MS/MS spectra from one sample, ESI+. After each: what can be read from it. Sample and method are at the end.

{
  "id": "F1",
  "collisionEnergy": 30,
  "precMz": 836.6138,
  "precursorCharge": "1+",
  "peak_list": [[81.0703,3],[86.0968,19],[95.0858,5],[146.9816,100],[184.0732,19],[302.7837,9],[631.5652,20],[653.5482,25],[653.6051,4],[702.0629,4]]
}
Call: C46H88NNaO8P+; most likely C46H88NO8P as [M+Na]+. No structure assigned. Class: Glycerophospholipids. (p = 0.84). tR 14.5 min.
Annotated peaks: 631.5652 = C39H76NaO4+; 146.9816 = C2H5NaO4P+; 95.0858 = C7H11+; 86.0968 = C5H12N+

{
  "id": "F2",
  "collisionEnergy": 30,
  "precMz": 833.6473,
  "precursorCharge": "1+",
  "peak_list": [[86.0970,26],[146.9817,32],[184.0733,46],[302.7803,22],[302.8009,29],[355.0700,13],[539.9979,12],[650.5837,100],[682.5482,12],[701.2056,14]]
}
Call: Tentative composition C47H91N2NaO6P+. Another ion of the same compound would help confirm this. tR 14.5 min.

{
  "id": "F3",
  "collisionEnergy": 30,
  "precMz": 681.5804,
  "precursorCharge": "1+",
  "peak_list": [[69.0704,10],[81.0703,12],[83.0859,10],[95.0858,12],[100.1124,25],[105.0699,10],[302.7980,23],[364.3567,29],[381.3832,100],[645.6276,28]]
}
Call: Tentative composition C43H78NaO4+. Another ion of the same compound would help confirm this. Some main peaks are unassigned, so the spectrum may be mixed. The spectrum may be mixed. tR 14.5 min.

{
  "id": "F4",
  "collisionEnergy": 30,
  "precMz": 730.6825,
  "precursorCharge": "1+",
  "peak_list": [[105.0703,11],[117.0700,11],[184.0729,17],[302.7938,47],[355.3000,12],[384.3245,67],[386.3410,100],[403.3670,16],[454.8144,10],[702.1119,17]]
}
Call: No confident match or formula. tR 14.5 min.

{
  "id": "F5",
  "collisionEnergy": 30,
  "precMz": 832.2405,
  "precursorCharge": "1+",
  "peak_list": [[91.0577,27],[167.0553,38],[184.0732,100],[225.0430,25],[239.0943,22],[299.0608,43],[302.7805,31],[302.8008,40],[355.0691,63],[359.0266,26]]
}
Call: Likely siloxane background ion. (p = 0.95). tR 14.5 min.

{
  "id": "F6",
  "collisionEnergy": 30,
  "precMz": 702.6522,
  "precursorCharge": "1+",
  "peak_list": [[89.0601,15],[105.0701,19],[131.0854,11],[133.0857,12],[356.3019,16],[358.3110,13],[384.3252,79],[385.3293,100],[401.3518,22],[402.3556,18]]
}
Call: No confident match or formula. The spectrum may be mixed. tR 14.5 min.

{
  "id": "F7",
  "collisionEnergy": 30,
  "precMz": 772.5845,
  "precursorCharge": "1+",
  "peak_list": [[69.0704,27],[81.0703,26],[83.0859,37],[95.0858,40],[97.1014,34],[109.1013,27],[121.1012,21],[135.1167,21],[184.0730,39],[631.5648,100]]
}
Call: Ion formula C43H83NO8P+; adduct and structure open. (p = 1.00). tR 14.5 min.
Annotated peaks: 184.0730 = C5H15NO4P+; 135.1167 = C10H15+; 121.1012 = C9H13+; 109.1013 = C8H13+; 97.1014 = C7H13+; 95.0858 = C7H11+; 83.0859 = C6H11+; 81.0703 = C6H9+; 69.0704 = C5H9+

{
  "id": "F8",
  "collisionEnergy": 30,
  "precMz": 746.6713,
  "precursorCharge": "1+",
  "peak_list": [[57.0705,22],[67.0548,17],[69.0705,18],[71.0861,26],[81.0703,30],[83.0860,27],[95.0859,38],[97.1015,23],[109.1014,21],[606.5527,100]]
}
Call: No annotation. The spectrum may be mixed. tR 14.5 min.

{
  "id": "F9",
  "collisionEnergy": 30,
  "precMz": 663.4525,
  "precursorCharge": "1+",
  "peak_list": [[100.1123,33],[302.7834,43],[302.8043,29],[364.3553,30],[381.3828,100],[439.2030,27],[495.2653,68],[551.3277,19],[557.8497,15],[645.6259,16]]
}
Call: C42H64O4P+; most likely C42H63O4P as [M+H]+. No structure assigned. tR 14.6 min.

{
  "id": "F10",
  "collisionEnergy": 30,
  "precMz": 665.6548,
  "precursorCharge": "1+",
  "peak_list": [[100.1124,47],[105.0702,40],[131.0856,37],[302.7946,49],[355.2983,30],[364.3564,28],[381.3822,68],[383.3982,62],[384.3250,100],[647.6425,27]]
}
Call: Tentative composition C42H85N2O3+. This spectrum alone may not be enough to confirm it. The spectrum may be mixed. tR 14.6 min.

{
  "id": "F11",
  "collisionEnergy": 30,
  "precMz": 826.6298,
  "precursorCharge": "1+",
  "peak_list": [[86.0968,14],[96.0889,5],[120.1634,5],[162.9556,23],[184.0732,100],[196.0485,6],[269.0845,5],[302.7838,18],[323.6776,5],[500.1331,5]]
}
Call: Tentative composition C47H89NO8P+. The spectrum may be mixed. tR 14.6 min.
Annotated peaks: 184.0732 = C5H15NO4P+; 86.0968 = C5H12N+

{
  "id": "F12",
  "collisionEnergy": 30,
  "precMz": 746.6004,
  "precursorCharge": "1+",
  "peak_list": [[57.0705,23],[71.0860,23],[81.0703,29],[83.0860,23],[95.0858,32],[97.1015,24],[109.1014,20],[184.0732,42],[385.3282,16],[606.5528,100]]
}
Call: Unknown. The spectrum may be mixed. tR 14.6 min.

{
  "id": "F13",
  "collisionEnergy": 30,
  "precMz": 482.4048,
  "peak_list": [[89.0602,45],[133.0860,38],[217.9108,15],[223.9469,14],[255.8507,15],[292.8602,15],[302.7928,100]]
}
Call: Unknown. tR 14.6 min.

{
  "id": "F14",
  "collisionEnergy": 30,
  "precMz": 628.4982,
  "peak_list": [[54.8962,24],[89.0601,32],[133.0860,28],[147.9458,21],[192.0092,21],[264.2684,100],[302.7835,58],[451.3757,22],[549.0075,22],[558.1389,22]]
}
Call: Unassigned. tR 14.6 min.

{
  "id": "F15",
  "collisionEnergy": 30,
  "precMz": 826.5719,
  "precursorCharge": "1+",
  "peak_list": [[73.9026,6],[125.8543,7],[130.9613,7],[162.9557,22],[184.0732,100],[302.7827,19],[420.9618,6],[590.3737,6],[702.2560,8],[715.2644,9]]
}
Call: Likely the lipid PC 36:1 (C44H86NO8P, [M+K]+). Another ion of the same compound would help confirm this. (p = 0.87) The spectrum may be mixed. tR 14.6 min.
Annotated peaks: 162.9557 = C2H5KO4P+

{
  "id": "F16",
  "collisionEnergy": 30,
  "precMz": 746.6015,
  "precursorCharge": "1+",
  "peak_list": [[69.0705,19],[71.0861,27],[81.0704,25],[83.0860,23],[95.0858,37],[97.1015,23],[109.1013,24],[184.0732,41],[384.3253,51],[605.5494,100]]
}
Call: Not annotated. The spectrum may be mixed. tR 14.6 min.

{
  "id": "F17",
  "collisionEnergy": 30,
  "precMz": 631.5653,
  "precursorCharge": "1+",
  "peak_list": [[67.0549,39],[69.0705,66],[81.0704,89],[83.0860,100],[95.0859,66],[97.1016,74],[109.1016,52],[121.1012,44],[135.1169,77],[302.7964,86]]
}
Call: Tentative composition C41H75O4+. (p = 0.84). tR 14.6 min.
Annotated peaks: 135.1169 = C10H15+; 121.1012 = C9H13+; 109.1016 = C8H13+; 97.1016 = C7H13+; 95.0859 = C7H11+; 83.0860 = C6H11+; 81.0704 = C6H9+; 69.0705 = C5H9+; 67.0549 = C5H7+

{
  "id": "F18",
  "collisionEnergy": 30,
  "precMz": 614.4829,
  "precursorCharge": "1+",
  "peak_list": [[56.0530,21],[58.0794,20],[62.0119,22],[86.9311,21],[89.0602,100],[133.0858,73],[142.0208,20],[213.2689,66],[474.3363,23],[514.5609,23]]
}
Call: Tentative composition C31H68NO10+. Some main peaks are unassigned, so the spectrum may be mixed. tR 14.6 min.

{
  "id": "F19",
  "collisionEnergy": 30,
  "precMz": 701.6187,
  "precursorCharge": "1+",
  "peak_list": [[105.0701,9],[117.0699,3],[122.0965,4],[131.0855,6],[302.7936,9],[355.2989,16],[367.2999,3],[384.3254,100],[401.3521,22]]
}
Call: Tentative composition C44H81N2O4+. Class: Fatty Acyls. (p = 0.67). tR 14.6 min.
Ranked candidates for C44H80N2O4 [M+H]+: CCCCCCC(O)CCCCCCCCCCC(=O)NCc1cccc(CNC(=O)CCCCCCCCCCC(O)CCCCCC)c1, p=0.50; not listed, p=0.50
Annotated peaks: 131.0855 = C10H11+; 105.0701 = C8H9+

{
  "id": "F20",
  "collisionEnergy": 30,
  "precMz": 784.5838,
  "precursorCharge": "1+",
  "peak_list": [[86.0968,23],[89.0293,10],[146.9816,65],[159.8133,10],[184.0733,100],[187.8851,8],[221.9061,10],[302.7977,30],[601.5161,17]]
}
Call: C44H83NO8P+; most likely C44H82NO8P as [M+H]+. No structure assigned. A better scan would help confirm this. (p = 0.88). tR 14.6 min.
Annotated peaks: 184.0733 = C5H15NO4P+; 86.0968 = C5H12N+

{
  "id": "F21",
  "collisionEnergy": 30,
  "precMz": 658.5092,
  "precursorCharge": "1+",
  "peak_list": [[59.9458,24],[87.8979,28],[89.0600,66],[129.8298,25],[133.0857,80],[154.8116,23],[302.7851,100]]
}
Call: Tentative composition C33H72NO11+. Some main peaks are unassigned, so the spectrum may be mixed. tR 14.7 min.

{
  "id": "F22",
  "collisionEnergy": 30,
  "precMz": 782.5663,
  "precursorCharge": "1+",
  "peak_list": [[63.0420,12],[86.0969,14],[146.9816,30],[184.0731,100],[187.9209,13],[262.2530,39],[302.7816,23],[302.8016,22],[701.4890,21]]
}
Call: Tentative composition C42H82NNaO8P+. (p = 0.66) The spectrum may be mixed. tR 14.7 min.
Annotated peaks: 262.2530 = C18H32N+; 146.9816 = C2H5NaO4P+; 86.0969 = C5H12N+

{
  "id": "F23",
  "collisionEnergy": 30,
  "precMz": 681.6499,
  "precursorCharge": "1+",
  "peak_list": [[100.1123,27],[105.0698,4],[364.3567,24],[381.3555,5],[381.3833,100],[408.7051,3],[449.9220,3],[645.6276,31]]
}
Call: Ion formula C42H85N2O4+; adduct and structure open. tR 14.7 min.

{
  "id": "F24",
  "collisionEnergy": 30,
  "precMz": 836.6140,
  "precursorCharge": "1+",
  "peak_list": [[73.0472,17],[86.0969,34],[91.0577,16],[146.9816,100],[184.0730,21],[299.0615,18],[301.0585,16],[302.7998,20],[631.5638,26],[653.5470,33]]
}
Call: C46H88NNaO8P+; most likely C46H88NO8P as [M+Na]+. No structure assigned. A better scan would help confirm this. (p = 0.82) The spectrum may be mixed. tR 14.7 min.
Annotated peaks: 631.5638 = C39H76NaO4+; 146.9816 = C2H5NaO4P+; 86.0969 = C5H12N+

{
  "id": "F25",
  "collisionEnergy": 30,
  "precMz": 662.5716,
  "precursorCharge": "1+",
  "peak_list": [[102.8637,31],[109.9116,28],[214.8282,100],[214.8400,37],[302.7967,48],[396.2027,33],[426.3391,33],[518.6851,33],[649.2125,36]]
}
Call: Likely inorganic or metal-containing ion. (p = 0.65). tR 14.7 min.

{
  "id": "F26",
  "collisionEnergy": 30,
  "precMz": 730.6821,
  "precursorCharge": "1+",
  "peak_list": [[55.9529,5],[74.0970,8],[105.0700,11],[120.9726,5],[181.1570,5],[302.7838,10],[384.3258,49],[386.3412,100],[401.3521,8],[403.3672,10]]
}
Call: Unknown. tR 14.7 min.

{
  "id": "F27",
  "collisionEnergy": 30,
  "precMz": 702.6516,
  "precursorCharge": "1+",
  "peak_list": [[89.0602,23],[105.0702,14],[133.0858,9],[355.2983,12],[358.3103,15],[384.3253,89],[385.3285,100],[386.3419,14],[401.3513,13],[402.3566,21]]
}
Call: No confident match or formula. The spectrum may be mixed. tR 14.7 min.

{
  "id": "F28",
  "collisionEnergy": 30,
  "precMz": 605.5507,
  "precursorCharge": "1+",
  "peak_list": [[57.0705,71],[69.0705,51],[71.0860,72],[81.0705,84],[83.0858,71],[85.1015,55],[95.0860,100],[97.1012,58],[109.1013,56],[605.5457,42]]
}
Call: C39H73O4+; most likely C39H74O5 as [M+H-H2O]+. No structure assigned. (p = 0.90). tR 14.7 min.
Annotated peaks: 605.5457 = C39H73O4+ (precursor); 109.1013 = C8H13+; 97.1012 = C7H13+; 95.0860 = C7H11+; 85.1015 = C6H13+; 83.0858 = C6H11+; 81.0705 = C6H9+; 71.0860 = C5H11+; 69.0705 = C5H9+; 57.0705 = C4H9+

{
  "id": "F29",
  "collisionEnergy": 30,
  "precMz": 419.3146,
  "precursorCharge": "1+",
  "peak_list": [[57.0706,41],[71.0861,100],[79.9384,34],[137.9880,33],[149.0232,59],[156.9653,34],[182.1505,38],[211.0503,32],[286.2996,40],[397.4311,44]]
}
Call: C26H43O4+; most likely C26H42O4 as [M+H]+. No structure assigned. Some main peaks are unassigned, so the spectrum may be mixed. tR 14.7 min.

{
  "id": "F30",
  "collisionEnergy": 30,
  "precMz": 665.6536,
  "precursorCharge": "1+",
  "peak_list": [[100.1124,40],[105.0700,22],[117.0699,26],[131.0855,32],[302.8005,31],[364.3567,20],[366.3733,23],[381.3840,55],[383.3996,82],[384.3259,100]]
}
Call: Tentative composition C42H85N2O3+. (p = 0.61) The spectrum may be mixed. tR 14.7 min.
Ranked candidates for C42H84N2O3 [M+H]+: CCCCCCCCCCCCCCCCCC(=O)NCCCCCCNC(=O)CCCCCCCCCCC(O)CCCCCC (in silico), p=0.15; not listed, p=0.85
Annotated peaks: 383.3996 = C24H51N2O+; 381.3840 = C24H49N2O+; 366.3733 = C24H48NO+; 131.0855 = C10H11+; 117.0699 = C9H9+; 105.0700 = C8H9+; 100.1124 = C6H14N+

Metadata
Acquired on: Thermo Q Exactive HF-X Orbitrap
Method: data-dependent MS2, positive mode
Run type: pooled QC
This injection: chromatography: Reversed phase; Thermo Accucore C30 (150 x 2.1mm,2.6um); material: Hep3B Cells
Study: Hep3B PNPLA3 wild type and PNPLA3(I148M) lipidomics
